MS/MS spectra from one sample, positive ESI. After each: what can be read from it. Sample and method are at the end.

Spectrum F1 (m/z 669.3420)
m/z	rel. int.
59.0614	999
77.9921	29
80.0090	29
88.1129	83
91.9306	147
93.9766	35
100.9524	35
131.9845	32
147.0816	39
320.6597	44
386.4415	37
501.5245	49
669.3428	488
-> By mass alone: 88.1129 C5H14N+, 59.0614 C2H7N2+. tR 5.9 min.

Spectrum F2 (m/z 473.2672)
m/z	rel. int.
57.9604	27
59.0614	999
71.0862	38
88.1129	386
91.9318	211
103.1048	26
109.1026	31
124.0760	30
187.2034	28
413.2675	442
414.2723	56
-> By mass alone: 88.1129 C5H14N+, 59.0614 C2H7N2+. Formula candidates: C23H41N2O6S+, score 0.12. tR 5.9 min.

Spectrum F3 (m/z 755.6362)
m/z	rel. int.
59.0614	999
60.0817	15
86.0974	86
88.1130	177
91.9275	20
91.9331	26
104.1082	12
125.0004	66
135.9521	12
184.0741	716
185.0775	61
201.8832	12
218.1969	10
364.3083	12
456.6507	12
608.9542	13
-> By mass alone: 88.1130 C5H14N+, 86.0974 C5H12N+, 59.0614 C2H7N2+. tR 5.9 min.

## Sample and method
MS platform: Q-Exactive
Preparation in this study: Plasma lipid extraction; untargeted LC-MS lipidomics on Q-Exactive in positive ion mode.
Run type: pooled QC
Project: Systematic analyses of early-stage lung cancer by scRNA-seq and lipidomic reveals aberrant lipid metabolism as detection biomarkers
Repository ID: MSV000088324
